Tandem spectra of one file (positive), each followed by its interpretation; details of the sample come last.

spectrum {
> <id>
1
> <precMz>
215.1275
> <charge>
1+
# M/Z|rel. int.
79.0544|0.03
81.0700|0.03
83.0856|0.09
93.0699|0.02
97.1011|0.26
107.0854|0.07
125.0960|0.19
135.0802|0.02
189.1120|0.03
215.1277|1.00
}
[M+H]+ of C11H18O4; best candidate, uncertain: Ethylene azelate, O=C1CCCCCCCC(=O)OCCO1. (p = 0.52). Retention time: 3.2 min.
Assigned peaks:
- 79.0544 C6H7+
- 81.0700 C6H9+
- 83.0856 C6H11+
- 93.0699 C7H9+
- 97.1011 C7H13+
- 107.0854 C8H11+
- 125.0960 C8H13O+ (loss of C3H6O3)
- 135.0802 C9H11O+ (loss of C2H8O3)
- 189.1120 C9H17O4+ (loss of C2H2)
- 215.1277 C11H19O4+ precursor
Ranked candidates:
- 52% Ethylene azelate, O=C1CCCCCCCC(=O)OCCO1 as [M+H]+
- 5% 9-(2-hydroxyethoxy)-9-oxononanoic acid, O=C(O)CCCCCCCC(=O)OCCO as [M+H-H2O]+ (in silico)
- 43% none of these

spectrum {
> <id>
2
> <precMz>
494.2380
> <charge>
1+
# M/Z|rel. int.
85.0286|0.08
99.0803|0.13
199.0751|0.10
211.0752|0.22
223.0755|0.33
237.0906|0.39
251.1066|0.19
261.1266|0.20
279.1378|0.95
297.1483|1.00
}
[M+NH4]+ of C25H32O9; a weak lead is OCC1OC(OC2CCc3ccc(O)c(c3)-c3cc(ccc3O)CCC(O)C2)C(O)C(O)C1O or something close to it. (p = 0.51). Retention time: 3.3 min.
Assigned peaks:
- 85.0286 C4H5O2+
- 99.0803 C6H11O+
- 199.0751 C13H11O2+
- 211.0752 C14H11O2+
- 223.0755 C15H11O2+
- 237.0906 C16H13O2+
- 251.1066 C17H15O2+
- 261.1266 C19H17O+
- 297.1483 C19H21O3+
Ranked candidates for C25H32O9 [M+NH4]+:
- 26% OCC1OC(OC2CCc3ccc(O)c(c3)-c3cc(ccc3O)CCC(O)C2)C(O)C(O)C1O
- 74% none of these

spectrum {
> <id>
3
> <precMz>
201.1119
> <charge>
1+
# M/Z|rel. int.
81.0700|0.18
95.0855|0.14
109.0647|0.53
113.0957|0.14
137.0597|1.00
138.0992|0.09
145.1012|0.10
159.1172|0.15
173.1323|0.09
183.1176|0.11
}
Likely formula C10H16O4 ([M+H]+, ion C10H17O4+). (p = 0.84). Retention time: 3.3 min.
Assigned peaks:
- 81.0700 C6H9+
- 95.0855 C7H11+
- 109.0647 C7H9O+ (loss of C3H8O3)
- 113.0957 C7H13O+ (loss of C3H4O3)
- 137.0597 C8H9O2+ (loss of C2H8O2)

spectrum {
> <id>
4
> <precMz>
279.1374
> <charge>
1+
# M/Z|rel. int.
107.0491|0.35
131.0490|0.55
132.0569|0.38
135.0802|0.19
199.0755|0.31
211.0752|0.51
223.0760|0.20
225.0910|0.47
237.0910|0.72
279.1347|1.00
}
Mass differences fit C3H6 to 237.0910, C5H8 to 211.0752. Tentative formulas, best first: C19H19O2+ (100% of fragment height); C11H23N2O4S+ (90% of fragment height). Assuming C19H19O2+: assigned ions: 237.0910 C16H13O2+, 225.0910 C15H13O2+, 223.0760 C15H11O2+, 211.0752 C14H11O2+, 199.0755 C13H11O2+, 135.0802 C9H11O+, 131.0490 C9H7O+, 107.0491 C7H7O+. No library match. Retention time: 3.3 min.

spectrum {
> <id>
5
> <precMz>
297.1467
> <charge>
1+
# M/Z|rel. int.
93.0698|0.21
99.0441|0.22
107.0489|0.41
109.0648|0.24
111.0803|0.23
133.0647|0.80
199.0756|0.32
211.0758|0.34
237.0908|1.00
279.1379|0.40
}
Tentative composition C19H21O3+. (p = 0.78). Retention time: 3.3 min.
Assigned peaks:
- 93.0698 C7H9+
- 99.0441 C5H7O2+
- 107.0489 C7H7O+
- 109.0648 C7H9O+
- 111.0803 C7H11O+
- 133.0647 C9H9O+
- 199.0756 C13H11O2+ (loss of C6H10O)
- 211.0758 C14H11O2+ (loss of C5H10O)
- 237.0908 C16H13O2+ (loss of C3H8O)
- 279.1379 C19H19O2+ (loss of H2O)

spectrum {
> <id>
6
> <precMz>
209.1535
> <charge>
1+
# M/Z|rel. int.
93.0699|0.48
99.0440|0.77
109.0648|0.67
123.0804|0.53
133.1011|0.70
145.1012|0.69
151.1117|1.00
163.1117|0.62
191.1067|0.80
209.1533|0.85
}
Likely formula C13H20O2 ([M+H]+, ion C13H21O2+). (p = 0.76). Retention time: 3.4 min.
Assigned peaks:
- 93.0699 C7H9+
- 99.0440 C5H7O2+
- 109.0648 C7H9O+
- 123.0804 C8H11O+ (loss of C5H10O)
- 133.1011 C10H13+ (loss of C3H8O2)
- 145.1012 C11H13+ (loss of C2H8O2)
- 151.1117 C10H15O+ (loss of C3H6O)
- 163.1117 C11H15O+ (loss of C2H6O)
- 209.1533 C13H21O2+ precursor
Ranked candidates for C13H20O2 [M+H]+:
- 21% CC(=O)C=CC12OC1(C)CCCC2(C)C
- 9% 3,5,5-trimethyl-4-(3-oxobutyl)cyclohex-2-en-1-one, CC(=O)CCC1C(C)=CC(=O)CC1(C)C
- 70% none of these

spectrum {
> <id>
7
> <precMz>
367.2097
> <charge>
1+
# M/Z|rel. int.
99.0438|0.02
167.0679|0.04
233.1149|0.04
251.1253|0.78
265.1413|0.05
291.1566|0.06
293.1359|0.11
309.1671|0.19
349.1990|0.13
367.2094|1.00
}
Likely formula C18H32O6 ([M+Na]+, ion C18H32NaO6+). (p = 0.88). Retention time: 3.4 min.
Assigned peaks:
- 167.0679 C7H12NaO3+
- 233.1149 C12H18NaO3+
- 251.1253 C12H20NaO4+
- 265.1413 C13H22NaO4+
- 291.1566 C15H24NaO4+ (loss of C3H8O2)
- 293.1359 C14H22NaO5+ (loss of C4H10O)
- 309.1671 C15H26NaO5+ (loss of C3H6O)
- 349.1990 C18H30NaO5+ (loss of H2O)
- 367.2094 C18H32NaO6+ precursor

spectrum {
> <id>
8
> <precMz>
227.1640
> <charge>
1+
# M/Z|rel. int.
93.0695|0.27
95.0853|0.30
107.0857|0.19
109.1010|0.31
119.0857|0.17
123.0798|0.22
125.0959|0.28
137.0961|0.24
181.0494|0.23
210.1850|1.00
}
Likely formula C13H22O3 ([M+H]+, ion C13H23O3+). (p = 0.97). Retention time: 3.5 min.
Assigned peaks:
- 93.0695 C7H9+
- 95.0853 C7H11+
- 107.0857 C8H11+
- 109.1010 C8H13+
- 119.0857 C9H11+
- 123.0798 C8H11O+
- 125.0959 C8H13O+
- 137.0961 C9H13O+ (loss of C4H10O2)

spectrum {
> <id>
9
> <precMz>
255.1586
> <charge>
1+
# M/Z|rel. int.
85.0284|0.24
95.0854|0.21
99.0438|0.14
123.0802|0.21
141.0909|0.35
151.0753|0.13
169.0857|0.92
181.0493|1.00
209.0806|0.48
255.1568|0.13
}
Likely formula C14H22O4 ([M+H]+, ion C14H23O4+). (p = 0.75). Retention time: 3.5 min.
Assigned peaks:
- 85.0284 C4H5O2+
- 95.0854 C7H11+
- 99.0438 C5H7O2+
- 123.0802 C8H11O+
- 141.0909 C8H13O2+
- 151.0753 C9H11O2+
- 169.0857 C9H13O3+ (loss of C5H10O)
- 255.1568 C14H23O4+ precursor

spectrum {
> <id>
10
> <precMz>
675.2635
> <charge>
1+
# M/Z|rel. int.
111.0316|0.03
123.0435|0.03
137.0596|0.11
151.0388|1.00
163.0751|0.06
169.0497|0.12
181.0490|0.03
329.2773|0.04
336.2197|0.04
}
[M+H]+ of C34H42O14; a weak lead is COc1cc(CC(CO)C(CO)Cc2ccc(OC3OC(COC(=O)c4ccc(O)c(OC)c4)C(O)C(O)C3O)c(OC)c2)ccc1O or something close to it. Likely class: Lignan glycosides. (p = 0.52). Retention time: 3.5 min.
Assigned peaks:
- 137.0596 C8H9O2+
- 151.0388 C8H7O3+
- 163.0751 C10H11O2+
- 169.0497 C8H9O4+
Ranked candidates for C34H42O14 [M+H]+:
- 41% COc1cc(CC(CO)C(CO)Cc2ccc(OC3OC(COC(=O)c4ccc(O)c(OC)c4)C(O)C(O)C3O)c(OC)c2)ccc1O
- 59% none of these

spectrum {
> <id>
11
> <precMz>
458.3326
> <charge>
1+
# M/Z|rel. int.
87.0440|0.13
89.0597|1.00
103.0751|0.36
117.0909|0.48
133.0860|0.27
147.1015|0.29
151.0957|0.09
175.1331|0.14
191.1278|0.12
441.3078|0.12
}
Likely formula C21H44O9 ([M+NH4]+, ion C21H48NO9+). Likely class: Organooxygen compounds. (p = 0.90). Retention time: 3.6 min.
Assigned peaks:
- 87.0440 C4H7O2+
- 89.0597 C4H9O2+
- 103.0751 C5H11O2+
- 117.0909 C6H13O2+
- 133.0860 C6H13O3+
- 147.1015 C7H15O3+
- 151.0957 C6H15O4+
- 175.1331 C9H19O3+
- 191.1278 C9H19O4+

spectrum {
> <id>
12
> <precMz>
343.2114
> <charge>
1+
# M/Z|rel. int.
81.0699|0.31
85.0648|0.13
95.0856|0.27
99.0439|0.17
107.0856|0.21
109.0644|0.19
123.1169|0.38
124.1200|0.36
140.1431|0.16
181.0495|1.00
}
Tentative composition C18H31O6+. This ion alone may not settle the call. (p = 0.90). Retention time: 3.6 min.
Assigned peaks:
- 81.0699 C6H9+
- 85.0648 C5H9O+
- 95.0856 C7H11+
- 99.0439 C5H7O2+
- 107.0856 C8H11+
- 109.0644 C7H9O+
- 123.1169 C9H15+
- 181.0495 C9H9O4+

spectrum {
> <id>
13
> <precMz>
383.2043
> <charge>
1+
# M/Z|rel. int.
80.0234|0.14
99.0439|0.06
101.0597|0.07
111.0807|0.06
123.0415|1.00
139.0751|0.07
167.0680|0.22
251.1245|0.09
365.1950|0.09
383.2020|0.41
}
Tentative composition C18H32NaO7+. This ion alone may not settle the call. (p = 0.67). Retention time: 3.6 min.
Assigned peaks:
- 99.0439 C5H7O2+
- 101.0597 C5H9O2+
- 111.0807 C7H11O+
- 123.0415 C5H8NaO2+
- 139.0751 C8H11O2+
- 167.0680 C7H12NaO3+
- 251.1245 C12H20NaO4+
- 383.2020 C18H32NaO7+ precursor

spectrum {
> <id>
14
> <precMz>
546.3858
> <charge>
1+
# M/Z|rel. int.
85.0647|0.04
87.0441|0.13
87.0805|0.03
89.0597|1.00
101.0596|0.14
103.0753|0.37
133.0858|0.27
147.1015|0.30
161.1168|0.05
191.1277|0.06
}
Tentative composition C25H56NO11+. Likely class: Organooxygen compounds. (p = 0.61). Retention time: 3.6 min.
Assigned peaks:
- 87.0441 C4H7O2+
- 89.0597 C4H9O2+
- 101.0596 C5H9O2+
- 103.0753 C5H11O2+
- 133.0858 C6H13O3+
- 147.1015 C7H15O3+
- 161.1168 C8H17O3+
- 191.1277 C9H19O4+
Ranked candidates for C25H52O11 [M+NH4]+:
- 24% CCCCOCCOCCOCCOCCOCCOCCOCCOCCOCCOCCOC
- 76% none of these

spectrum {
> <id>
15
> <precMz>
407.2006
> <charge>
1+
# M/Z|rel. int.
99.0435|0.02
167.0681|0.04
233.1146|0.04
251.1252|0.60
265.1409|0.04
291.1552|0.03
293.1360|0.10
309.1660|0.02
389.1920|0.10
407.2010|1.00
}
No confident formula. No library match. Retention time: 3.6 min.

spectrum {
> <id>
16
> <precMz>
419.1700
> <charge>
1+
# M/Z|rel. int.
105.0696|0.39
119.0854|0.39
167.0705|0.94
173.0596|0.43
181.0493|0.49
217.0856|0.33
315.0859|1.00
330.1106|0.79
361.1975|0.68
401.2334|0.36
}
[M+H]+ of C22H26O8; best candidate, uncertain: syringaresinol, COc1cc(C2OCC3C(c4cc(OC)c(O)c(OC)c4)OCC23)cc(OC)c1O. (p = 0.52). Retention time: 3.6 min.
Assigned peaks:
- 105.0696 C8H9+
- 119.0854 C9H11+
- 167.0705 C9H11O3+
- 173.0596 C11H9O2+
- 181.0493 C9H9O4+
- 217.0856 C13H13O3+
- 315.0859 C17H15O6+
- 330.1106 C18H18O6+•
Ranked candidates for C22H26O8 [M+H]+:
- 52% syringaresinol, COc1cc(C2OCC3C(c4cc(OC)c(O)c(OC)c4)OCC23)cc(OC)c1O
- 48% none of these

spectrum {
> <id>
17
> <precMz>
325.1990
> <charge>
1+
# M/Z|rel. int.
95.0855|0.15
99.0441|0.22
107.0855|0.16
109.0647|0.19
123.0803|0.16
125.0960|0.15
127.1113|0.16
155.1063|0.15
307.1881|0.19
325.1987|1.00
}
Likely formula C18H28O5 ([M+H]+, ion C18H29O5+). (p = 0.74). Retention time: 3.6 min.
Assigned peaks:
- 95.0855 C7H11+
- 99.0441 C5H7O2+
- 107.0855 C8H11+
- 109.0647 C7H9O+
- 123.0803 C8H11O+
- 125.0960 C8H13O+
- 127.1113 C8H15O+
- 155.1063 C9H15O2+
- 325.1987 C18H29O5+ precursor

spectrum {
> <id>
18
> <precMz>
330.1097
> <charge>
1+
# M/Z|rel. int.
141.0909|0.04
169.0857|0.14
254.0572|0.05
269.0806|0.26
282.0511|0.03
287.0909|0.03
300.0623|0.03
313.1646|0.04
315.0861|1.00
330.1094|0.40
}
Likely metal adduct ion. (p = 0.59). Retention time: 3.7 min.

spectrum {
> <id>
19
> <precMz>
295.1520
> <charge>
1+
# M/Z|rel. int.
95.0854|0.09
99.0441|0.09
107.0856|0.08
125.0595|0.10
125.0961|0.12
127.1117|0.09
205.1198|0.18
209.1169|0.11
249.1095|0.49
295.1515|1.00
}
Tentative composition C14H24NaO5+. This ion alone may not settle the call. (p = 0.63). Retention time: 3.7 min.
Assigned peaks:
- 95.0854 C7H11+
- 99.0441 C5H7O2+
- 107.0856 C8H11+
- 125.0595 C7H9O2+
- 125.0961 C8H13O+
- 127.1117 C8H15O+
- 205.1198 C11H18NaO2+ (loss of C3H6O3)
- 209.1169 C12H17O3+ (loss of C2H7NaO2)
- 249.1095 C12H18NaO4+ (loss of C2H6O)
- 295.1515 C14H24NaO5+ precursor

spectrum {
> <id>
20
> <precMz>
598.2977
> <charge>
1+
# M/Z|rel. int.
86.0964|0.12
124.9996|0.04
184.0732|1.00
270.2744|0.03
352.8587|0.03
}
Low-mass fragments fit 86.0964 C5H12N+. Tentative formulas, best first: C31H45NNaO9+ (81% of fragment height). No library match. Retention time: 3.7 min.

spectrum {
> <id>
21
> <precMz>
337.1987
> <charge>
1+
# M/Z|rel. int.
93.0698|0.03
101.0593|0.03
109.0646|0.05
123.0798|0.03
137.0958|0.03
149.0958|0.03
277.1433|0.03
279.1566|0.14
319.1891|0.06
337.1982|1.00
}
Mass differences fit H2O to 319.1891. Low-mass fragments fit 149.0958 C10H13O+, 137.0958 C9H13O+, 109.0646 C7H9O+, 93.0698 C7H9+. Tentative formulas, best first: C17H30NaO5+ (95% of fragment height). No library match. Retention time: 3.7 min.

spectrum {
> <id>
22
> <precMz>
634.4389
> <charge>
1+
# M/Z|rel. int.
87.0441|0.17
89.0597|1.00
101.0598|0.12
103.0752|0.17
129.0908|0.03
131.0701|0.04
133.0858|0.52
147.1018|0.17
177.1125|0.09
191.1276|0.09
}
Likely formula C29H60O13 ([M+NH4]+, ion C29H64NO13+). Likely class: Organooxygen compounds. (p = 0.87). Retention time: 3.7 min.
Assigned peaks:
- 87.0441 C4H7O2+
- 89.0597 C4H9O2+
- 101.0598 C5H9O2+
- 103.0752 C5H11O2+
- 131.0701 C6H11O3+
- 133.0858 C6H13O3+
- 147.1018 C7H15O3+
- 177.1125 C8H17O4+
- 191.1276 C9H19O4+
Ranked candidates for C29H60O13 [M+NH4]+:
- 14% CCCCOCCOCCOCCOCCOCCOCCOCCOCCOCCOCCOCCOCCOC
- 86% none of these

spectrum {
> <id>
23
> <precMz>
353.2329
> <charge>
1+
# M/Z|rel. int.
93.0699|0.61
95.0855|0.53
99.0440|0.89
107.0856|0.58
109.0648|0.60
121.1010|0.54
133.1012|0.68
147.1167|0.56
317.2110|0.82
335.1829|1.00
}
Mass differences fit 2 H2O to 317.2110. Low-mass fragments fit 147.1167 C11H15+, 133.1012 C10H13+, 121.1010 C9H13+, 109.0648 C7H9O+, 107.0856 C8H11+, 99.0440 C5H7O2+, 95.0855 C7H11+, 93.0699 C7H9+. No confident formula. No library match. Retention time: 3.8 min.

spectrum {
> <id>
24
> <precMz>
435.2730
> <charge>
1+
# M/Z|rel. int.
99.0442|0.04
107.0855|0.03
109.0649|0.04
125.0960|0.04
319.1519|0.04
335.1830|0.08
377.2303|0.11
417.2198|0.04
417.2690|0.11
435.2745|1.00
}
Low-mass fragments fit 125.0960 C8H13O+, 109.0649 C7H9O+, 107.0855 C8H11+, 99.0442 C5H7O2+. No confident formula. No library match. Retention time: 3.8 min.

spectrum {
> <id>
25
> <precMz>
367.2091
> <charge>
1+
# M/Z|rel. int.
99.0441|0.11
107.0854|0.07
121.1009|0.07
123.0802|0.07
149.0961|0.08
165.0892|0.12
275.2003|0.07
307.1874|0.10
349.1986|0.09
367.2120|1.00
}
Tentative composition C20H31O6+. (p = 0.67). Retention time: 3.8 min.
Assigned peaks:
- 99.0441 C5H7O2+
- 107.0854 C8H11+
- 121.1009 C9H13+
- 123.0802 C8H11O+
- 149.0961 C10H13O+
- 275.2003 C18H27O2+ (loss of C2H4O4)
- 367.2120 C20H31O6+ precursor

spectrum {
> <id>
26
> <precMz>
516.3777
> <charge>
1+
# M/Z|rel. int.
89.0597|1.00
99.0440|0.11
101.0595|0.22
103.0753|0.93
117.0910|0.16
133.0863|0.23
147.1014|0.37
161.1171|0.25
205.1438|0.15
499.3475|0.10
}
Low-mass fragments fit 161.1171 C8H17O3+, 147.1014 C7H15O3+, 133.0863 C6H13O3+, 117.0910 C6H13O2+, 103.0753 C5H11O2+, 101.0595 C5H9O2+, 99.0440 C5H7O2+, 89.0597 C4H9O2+. Possible markers: 133.0863 (polyethylene glycol unit), 89.0597 (polyethylene glycol unit). No confident formula. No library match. Retention time: 3.8 min.

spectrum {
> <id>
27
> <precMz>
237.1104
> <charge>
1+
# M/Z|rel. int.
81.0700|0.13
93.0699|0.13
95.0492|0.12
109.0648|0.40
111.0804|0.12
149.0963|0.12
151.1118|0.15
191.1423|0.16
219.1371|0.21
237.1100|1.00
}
Likely formula C11H18O4 ([M+Na]+, ion C11H18NaO4+). A better scan would help confirm this. (p = 0.76). Retention time: 3.8 min.
Assigned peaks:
- 81.0700 C6H9+
- 93.0699 C7H9+
- 95.0492 C6H7O+
- 109.0648 C7H9O+
- 111.0804 C7H11O+
- 149.0963 C10H13O+ (loss of CH5NaO3)
- 151.1118 C10H15O+ (loss of CH3NaO3)
- 237.1100 C11H18NaO4+ precursor

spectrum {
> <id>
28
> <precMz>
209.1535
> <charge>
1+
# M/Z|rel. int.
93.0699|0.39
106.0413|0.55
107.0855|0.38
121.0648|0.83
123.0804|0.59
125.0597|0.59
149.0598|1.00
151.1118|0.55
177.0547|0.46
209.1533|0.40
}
Likely formula C13H20O2 ([M+H]+, ion C13H21O2+). (p = 0.90). Retention time: 3.8 min.
Assigned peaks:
- 93.0699 C7H9+
- 106.0413 C7H6O+•
- 107.0855 C8H11+
- 121.0648 C8H9O+ (loss of C5H12O)
- 123.0804 C8H11O+ (loss of C5H10O)
- 125.0597 C7H9O2+ (loss of C6H12)
- 151.1118 C10H15O+ (loss of C3H6O)
- 209.1533 C13H21O2+ precursor

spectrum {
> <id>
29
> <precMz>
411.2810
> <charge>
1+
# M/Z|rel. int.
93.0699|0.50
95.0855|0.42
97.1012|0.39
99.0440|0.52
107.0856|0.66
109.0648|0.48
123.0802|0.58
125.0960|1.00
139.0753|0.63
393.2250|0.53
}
Low-mass fragments fit 125.0960 C8H13O+, 123.0802 C8H11O+, 109.0648 C7H9O+, 107.0856 C8H11+, 99.0440 C5H7O2+, 97.1012 C7H13+, 95.0855 C7H11+, 93.0699 C7H9+. No confident formula. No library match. Retention time: 3.8 min.

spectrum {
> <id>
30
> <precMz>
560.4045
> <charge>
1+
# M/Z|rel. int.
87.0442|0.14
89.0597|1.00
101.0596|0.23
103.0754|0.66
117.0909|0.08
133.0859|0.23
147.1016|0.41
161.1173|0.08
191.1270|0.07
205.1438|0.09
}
Low-mass fragments fit 161.1173 C8H17O3+, 147.1016 C7H15O3+, 133.0859 C6H13O3+, 117.0909 C6H13O2+, 103.0754 C5H11O2+, 101.0596 C5H9O2+, 89.0597 C4H9O2+, 87.0442 C4H7O2+. Possible markers: 133.0859 (polyethylene glycol unit), 89.0597 (polyethylene glycol unit). Tentative formulas, best first: C30H59NO6P+ (92% of fragment height). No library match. Retention time: 3.8 min.

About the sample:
Species named by the depositors: Homo sapiens
Mass spectrometer: Q Exactive
Study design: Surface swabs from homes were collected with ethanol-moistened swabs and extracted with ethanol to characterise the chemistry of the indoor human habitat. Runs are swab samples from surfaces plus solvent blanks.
Extract: ethanol
Setting: house
Material: surface swab
Study: Homechem LCMS data
